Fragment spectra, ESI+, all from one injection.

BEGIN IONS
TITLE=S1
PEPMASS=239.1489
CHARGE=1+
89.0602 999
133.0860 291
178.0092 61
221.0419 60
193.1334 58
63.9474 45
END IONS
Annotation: [M+H]+ of C10H22O6, probably pentaethylene glycol, OCCOCCOCCOCCOCCO. tR 5.0 min.
Peak assignments: m/z 89.0602 C4H9O2+ | m/z 133.0860 C6H13O3+
Chance of each structure for C10H22O6 [M+H]+: pentaethylene glycol, OCCOCCOCCOCCOCCO: 0.87 | none of these: 0.13

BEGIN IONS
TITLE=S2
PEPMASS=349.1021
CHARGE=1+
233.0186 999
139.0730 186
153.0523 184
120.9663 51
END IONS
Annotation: No formula scored well. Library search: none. tR 5.0 min.

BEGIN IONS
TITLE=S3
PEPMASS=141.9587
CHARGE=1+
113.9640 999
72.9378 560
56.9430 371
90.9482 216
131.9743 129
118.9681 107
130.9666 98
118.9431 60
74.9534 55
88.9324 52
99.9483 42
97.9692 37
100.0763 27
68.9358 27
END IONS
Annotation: Likely inorganic or metal-containing ion. tR 5.0 min.

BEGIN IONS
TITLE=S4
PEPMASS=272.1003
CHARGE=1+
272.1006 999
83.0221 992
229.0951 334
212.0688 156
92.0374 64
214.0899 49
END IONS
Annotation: Ion C12H15N3NaO3+, likely [M+Na]+ of C12H15N3O3; structure open. tR 5.0 min.
Peak assignments: m/z 212.0688 C11H11NNaO2+ (loss of CH4N2O) | m/z 229.0951 C11H14N2NaO2+ (loss of HNCO) | m/z 272.1006 C12H15N3NaO3+ (precursor)

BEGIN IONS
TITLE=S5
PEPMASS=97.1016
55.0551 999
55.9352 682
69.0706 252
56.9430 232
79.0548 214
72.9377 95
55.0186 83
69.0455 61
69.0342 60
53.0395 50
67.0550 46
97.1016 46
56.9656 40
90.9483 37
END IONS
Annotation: Losses from the precursor: C2H4 to 69.0706, C3H6 to 55.0551. Small ions: 69.0706 C5H9+. No formula scored well. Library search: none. tR 5.1 min.

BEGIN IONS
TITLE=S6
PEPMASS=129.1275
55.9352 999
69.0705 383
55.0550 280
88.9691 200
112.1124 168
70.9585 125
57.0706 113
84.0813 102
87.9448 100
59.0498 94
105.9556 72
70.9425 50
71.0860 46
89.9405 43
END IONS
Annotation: Small ions: 84.0813 C5H10N+, 69.0705 C5H9+, 59.0498 C3H7O+, 57.0706 C4H9+, 55.0550 C4H7+. No formula scored well. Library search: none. tR 5.1 min.

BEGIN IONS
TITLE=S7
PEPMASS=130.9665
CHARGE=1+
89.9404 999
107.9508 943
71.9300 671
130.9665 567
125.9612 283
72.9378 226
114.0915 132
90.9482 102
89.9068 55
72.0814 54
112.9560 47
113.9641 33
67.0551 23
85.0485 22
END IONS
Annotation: Likely inorganic or metal-containing ion. tR 5.1 min.

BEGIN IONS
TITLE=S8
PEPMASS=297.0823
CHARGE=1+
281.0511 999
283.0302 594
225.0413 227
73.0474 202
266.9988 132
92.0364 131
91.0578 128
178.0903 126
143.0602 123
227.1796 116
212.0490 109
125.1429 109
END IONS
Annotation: Likely iron adduct ion: FeC10H25O4S+. tR 5.1 min.

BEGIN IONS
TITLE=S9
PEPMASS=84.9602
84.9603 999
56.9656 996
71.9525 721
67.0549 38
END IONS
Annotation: Likely inorganic or metal-containing ion. tR 5.1 min.

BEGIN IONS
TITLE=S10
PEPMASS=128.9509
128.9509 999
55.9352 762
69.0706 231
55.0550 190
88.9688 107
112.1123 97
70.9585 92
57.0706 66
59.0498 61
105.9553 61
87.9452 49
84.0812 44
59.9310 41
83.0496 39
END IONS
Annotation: Likely iron adduct ion: FeC2H3NO2+. tR 5.2 min.

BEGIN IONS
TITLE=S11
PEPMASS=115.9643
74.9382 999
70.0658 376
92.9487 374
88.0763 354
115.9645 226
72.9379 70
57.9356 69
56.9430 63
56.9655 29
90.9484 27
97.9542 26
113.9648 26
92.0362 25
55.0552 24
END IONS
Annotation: Likely nickel adduct ion: NiC2H4NO+. tR 5.2 min.

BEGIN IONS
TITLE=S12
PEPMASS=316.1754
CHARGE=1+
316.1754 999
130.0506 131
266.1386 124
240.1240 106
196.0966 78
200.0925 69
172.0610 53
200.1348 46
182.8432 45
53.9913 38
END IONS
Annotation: Ion formula probably C15H26NO6+. tR 5.2 min.
Peak assignments: m/z 130.0506 C5H8NO3+ | m/z 172.0610 C7H10NO4+ | m/z 200.0925 C9H14NO4+ | m/z 240.1240 C12H18NO4+ (loss of C3H8O2) | m/z 316.1754 C15H26NO6+ (precursor)

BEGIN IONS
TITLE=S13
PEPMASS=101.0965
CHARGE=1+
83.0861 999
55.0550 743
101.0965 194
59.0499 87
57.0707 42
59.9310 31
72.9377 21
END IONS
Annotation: Ion C6H13O+, likely [M+H]+ of C6H12O; structure open. tR 5.2 min.
Peak assignments: m/z 55.0550 C4H7+ (loss of C2H6O) | m/z 57.0707 C4H9+ (loss of C2H4O) | m/z 59.0499 C3H7O+ (loss of C3H6) | m/z 83.0861 C6H11+ (loss of H2O) | m/z 101.0965 C6H13O+ (precursor)

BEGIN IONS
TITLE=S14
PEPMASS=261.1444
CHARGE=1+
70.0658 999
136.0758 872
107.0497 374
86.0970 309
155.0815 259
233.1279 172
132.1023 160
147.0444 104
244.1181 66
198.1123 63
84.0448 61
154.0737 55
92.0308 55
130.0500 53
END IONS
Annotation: [M+H]+ of C11H20N2O5; a weak lead is gamma-Glutamylleucine, CC(C)CC(NC(=O)CCC(N)C(=O)O)C(=O)O or something close to it. tR 5.2 min.
Peak assignments: m/z 70.0658 C4H8N+ | m/z 84.0448 C4H6NO+ | m/z 86.0970 C5H12N+ | m/z 107.0497 C7H7O+ | m/z 130.0500 C5H8NO3+ | m/z 132.1023 C6H14NO2+ | m/z 136.0758 C8H10NO+ | m/z 147.0444 C9H7O2+ | m/z 155.0815 C7H11N2O2+ | m/z 244.1181 C11H18NO5+ (loss of NH3)
Chance of each structure for C11H20N2O5 [M+H]+: gamma-Glutamylleucine, CC(C)CC(NC(=O)CCC(N)C(=O)O)C(=O)O: 0.22 | gamma-Glu-Ile, CCC(C)C(NC(=O)CCC(N)C(=O)O)C(=O)O: 0.05 | none of these: 0.73

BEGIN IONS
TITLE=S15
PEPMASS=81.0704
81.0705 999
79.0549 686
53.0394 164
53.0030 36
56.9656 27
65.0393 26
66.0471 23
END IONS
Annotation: Losses from the precursor: C2H4 to 53.0394. Small ions: 79.0549 C6H7+. No formula scored well. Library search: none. tR 5.2 min.

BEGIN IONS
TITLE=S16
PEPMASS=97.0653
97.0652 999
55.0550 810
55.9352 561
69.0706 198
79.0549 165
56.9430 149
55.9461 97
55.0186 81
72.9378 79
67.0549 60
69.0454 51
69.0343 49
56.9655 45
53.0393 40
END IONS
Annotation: Ion formula probably C6H9O+. tR 5.2 min.
Peak assignments: m/z 53.0393 C4H5+ (loss of C2H4O) | m/z 55.0186 C3H3O+ (loss of C3H6) | m/z 55.0550 C4H7+ (loss of C2H2O) | m/z 67.0549 C5H7+ (loss of CH2O) | m/z 69.0343 C4H5O+ (loss of C2H4) | m/z 69.0706 C5H9+ (loss of CO) | m/z 79.0549 C6H7+ (loss of H2O) | m/z 97.0652 C6H9O+ (precursor)

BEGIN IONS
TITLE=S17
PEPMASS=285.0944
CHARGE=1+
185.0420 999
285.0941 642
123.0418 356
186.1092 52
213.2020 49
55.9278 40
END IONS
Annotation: Ion formula probably C11H18NaO7+. tR 5.2 min.
Peak assignments: m/z 123.0418 C5H8NaO2+ | m/z 185.0420 C6H10NaO5+ | m/z 285.0941 C11H18NaO7+ (precursor)
Chance of each structure for C11H18O7 [M+Na]+: CCC=CC(=O)OC1OC(CO)C(O)C(O)C1O (in silico): 0.10 | CC(C)=CC(=O)OC1OC(CO)C(O)C(O)C1O: 0.04 | C=C(CC)C(=O)OC1OC(CO)C(O)C(O)C1O (in silico): 0.04 | CC=C(C)C(=O)OC1OC(CO)C(O)C(O)C1O (in silico): 0.03 | none of these: 0.79

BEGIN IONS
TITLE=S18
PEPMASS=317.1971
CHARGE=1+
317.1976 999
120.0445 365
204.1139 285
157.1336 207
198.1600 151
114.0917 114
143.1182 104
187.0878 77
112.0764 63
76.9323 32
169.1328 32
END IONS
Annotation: Ion formula probably C17H25N4O2+. tR 5.2 min.
Peak assignments: m/z 112.0764 C6H10NO+ | m/z 114.0917 C6H12NO+ | m/z 120.0445 C7H6NO+ | m/z 143.1182 C7H15N2O+ | m/z 157.1336 C8H17N2O+ | m/z 187.0878 C11H11N2O+ | m/z 198.1600 C10H20N3O+ | m/z 204.1139 C11H14N3O+ | m/z 317.1976 C17H25N4O2+ (precursor)
Chance of each structure for C17H24N4O2 [M+H]+: CC(=O)NCCCCN1CCCN2C(=O)c3ccccc3NC12 (in silico): 0.16 | none of these: 0.84

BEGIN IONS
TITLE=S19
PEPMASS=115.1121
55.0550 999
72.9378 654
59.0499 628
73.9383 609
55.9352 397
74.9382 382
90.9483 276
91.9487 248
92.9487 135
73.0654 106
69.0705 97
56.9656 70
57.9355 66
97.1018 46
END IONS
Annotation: Ion C7H15O+, likely [M+H]+ of C7H14O; structure open. Some main peaks are unassigned, so the spectrum may be mixed. tR 5.2 min.

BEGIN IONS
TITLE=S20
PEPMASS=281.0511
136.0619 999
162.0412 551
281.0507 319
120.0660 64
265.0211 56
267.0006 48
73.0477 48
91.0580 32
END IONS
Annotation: Likely magnesium adduct ion: MgC8H16NO6Cl+. tR 5.3 min.

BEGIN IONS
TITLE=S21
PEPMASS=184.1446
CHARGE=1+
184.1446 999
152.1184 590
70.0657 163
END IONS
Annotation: Ion C9H18N3O+, likely [M+H]+ of C9H17N3O; structure open. tR 5.3 min.
Peak assignments: m/z 70.0657 C4H8N+ | m/z 152.1184 C8H14N3+ (loss of CH4O) | m/z 184.1446 C9H18N3O+ (precursor)

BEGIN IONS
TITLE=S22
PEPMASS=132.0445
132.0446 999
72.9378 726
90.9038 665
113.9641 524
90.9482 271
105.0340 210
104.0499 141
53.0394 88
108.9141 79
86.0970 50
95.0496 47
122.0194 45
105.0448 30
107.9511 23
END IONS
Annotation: Ion formula C8H6NO+; adduct and structure open. This scan alone may not settle the call. Some main peaks are unassigned, so the spectrum may be mixed. tR 5.3 min.

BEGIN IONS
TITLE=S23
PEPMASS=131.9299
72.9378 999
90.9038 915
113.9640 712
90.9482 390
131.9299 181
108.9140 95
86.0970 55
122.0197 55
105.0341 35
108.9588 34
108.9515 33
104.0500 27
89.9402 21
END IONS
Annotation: Likely inorganic or metal-containing ion. tR 5.4 min.

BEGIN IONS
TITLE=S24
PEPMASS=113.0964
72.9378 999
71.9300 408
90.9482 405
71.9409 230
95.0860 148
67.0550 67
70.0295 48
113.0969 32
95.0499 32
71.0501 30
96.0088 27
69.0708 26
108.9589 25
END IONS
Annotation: Ion formula probably C7H13O+. Some main peaks are unassigned, so the spectrum may be mixed. tR 5.4 min.

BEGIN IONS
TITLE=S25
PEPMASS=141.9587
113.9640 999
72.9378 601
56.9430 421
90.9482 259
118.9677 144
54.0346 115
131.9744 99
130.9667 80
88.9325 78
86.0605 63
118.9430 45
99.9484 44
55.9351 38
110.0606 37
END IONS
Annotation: Likely inorganic or metal-containing ion. tR 5.4 min.

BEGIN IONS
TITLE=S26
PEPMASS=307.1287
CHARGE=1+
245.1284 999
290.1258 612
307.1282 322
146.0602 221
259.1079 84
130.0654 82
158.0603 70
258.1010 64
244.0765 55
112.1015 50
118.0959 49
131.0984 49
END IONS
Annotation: Small ions: 158.0603 C10H8NO+, 146.0602 C9H8NO+, 130.0654 C9H8N+. No formula scored well. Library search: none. tR 5.4 min.

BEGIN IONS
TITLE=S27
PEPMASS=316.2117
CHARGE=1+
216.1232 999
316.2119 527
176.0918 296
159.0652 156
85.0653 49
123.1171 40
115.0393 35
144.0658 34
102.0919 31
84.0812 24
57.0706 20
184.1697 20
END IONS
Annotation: [M+H]+ of C16H29NO5; a weak lead is COC(=O)CCC(=O)OCCN1C(C)(C)CC(O)CC1(C)C or something close to it. tR 5.4 min.
Peak assignments: m/z 85.0653 C5H9O+ | m/z 159.0652 C7H11O4+ | m/z 176.0918 C7H14NO4+ | m/z 216.1232 C10H18NO4+ | m/z 316.2119 C16H30NO5+ (precursor)
Chance of each structure for C16H29NO5 [M+H]+: COC(=O)CCC(=O)OCCN1C(C)(C)CC(O)CC1(C)C: 0.46 | C=C(CC(=O)OC)OOCCN1C(C)(C)CC(O)CC1(C)C: 0.06 | COC(=O)CCC(=O)OCCN1C(C)(C)CCC(O)C1(C)C: 0.03 | none of these: 0.45

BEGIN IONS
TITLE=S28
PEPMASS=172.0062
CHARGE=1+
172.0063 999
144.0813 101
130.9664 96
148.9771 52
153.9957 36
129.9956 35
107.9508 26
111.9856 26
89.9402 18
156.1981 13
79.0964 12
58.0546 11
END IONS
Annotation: Ion formula probably C6H6NO3S+. This spectrum alone may not be enough to confirm it. tR 5.4 min.

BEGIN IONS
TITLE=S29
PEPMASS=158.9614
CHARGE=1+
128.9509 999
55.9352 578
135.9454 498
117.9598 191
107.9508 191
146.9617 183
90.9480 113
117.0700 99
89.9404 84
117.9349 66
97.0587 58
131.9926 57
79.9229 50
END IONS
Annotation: Likely inorganic or metal-containing ion. tR 5.5 min.

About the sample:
Source: Caenorhabditis elegans
Mass spectrometer: Q Exactive HF
Preparation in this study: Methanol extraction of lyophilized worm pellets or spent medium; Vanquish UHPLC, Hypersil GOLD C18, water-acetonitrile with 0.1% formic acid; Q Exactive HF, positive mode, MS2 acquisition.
Study design: Comparative metabolomics of C. elegans mutants lacking lysosome-related organelles (glo-1) or carboxylesterases (cest genes) against wild type, to find which modular ascarosides and glucosides depend on them. Worm body (endo) and spent medium (exo) extracts were analysed.
Sample metadata: method: MS2 acquisition: top5; material: worm body (endo-metabolome); genotype: glo-1 null mutant
Project: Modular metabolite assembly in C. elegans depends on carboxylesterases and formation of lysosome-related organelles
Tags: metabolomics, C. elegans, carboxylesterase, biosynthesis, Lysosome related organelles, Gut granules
